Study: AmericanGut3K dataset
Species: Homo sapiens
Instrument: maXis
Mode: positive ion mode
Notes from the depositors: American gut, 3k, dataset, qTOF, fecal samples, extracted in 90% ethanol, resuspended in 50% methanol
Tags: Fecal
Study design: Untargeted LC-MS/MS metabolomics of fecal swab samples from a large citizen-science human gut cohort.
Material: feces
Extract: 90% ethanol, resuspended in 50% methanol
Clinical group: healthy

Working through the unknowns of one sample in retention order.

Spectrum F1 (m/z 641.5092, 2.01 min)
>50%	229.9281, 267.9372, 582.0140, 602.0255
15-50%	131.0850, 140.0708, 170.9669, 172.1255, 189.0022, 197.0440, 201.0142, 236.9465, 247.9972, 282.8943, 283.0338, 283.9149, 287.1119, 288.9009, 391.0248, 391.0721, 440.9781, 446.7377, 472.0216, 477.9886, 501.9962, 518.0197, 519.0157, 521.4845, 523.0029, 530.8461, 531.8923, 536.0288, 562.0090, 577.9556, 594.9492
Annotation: Fragments with one fitting formula: 140.0708 C7H10NO2+, 131.0850 C10H11+.

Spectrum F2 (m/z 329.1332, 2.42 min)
>50%	279.0974 [C13H15N2O5+ loss of CH6O2], 329.1317 [C14H21N2O7+ (precursor)]
15-50%	176.0936 [C10H12N2O+•], 189.1017 [C11H13N2O+]
4-15%	89.0658, 132.0415, 146.0621, 147.9776, 150.0800, 160.0812, 163.0893, 165.0681, 166.0730 [C8H10N2O2+•], 175.0847, 181.0983, 182.0734, 187.0856 [C11H11N2O+], 191.0865, 195.0752 [C9H11N2O3+], 197.0953, 203.0776, 205.0578, 207.0793, 215.0784, 216.9764, 233.0946, 235.1035, 237.1208, 240.9946, 247.1086 [C13H15N2O3+ loss of CH6O4], 252.0848 [C12H14NO5+ loss of C2H7NO2], 253.1279, 259.0107, 260.9354, 283.1317, 300.1297
Annotation: C14H21N2O7+; most likely C14H20N2O7 as [M+H]+. No structure assigned. A better scan would help confirm this.
Candidates for C14H20N2O7 [M+H]+, with the chance of each: CC=C(NC1=C(OC)C(=NCC(=O)O)CC(O)(CO)C1)C(=O)O, p=0.17; COC1=C(NC(C(=O)O)C(C)O)C=C(CO)CC1=NCC(=O)O (in silico), p=0.06; none of these, p=0.77

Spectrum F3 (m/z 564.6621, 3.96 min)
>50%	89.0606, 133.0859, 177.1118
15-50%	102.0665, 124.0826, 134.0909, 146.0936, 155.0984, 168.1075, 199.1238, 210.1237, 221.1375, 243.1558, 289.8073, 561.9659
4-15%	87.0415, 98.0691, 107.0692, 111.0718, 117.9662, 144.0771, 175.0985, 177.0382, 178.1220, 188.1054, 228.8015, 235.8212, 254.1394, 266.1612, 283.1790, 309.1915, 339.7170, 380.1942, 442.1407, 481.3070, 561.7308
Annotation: Fragments with one fitting formula: 133.0859 C6H13O3+, 107.0692 C4H11O3+, 89.0606 C4H9O2+. Often a marker: 133.0859 (polyethylene glycol unit), 89.0606 (polyethylene glycol unit); isomers are possible.

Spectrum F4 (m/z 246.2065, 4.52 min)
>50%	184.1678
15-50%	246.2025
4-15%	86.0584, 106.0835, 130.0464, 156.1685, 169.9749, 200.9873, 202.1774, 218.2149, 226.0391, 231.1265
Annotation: Ion formula C13H28NO3+; adduct and structure open. A better scan would help confirm this.
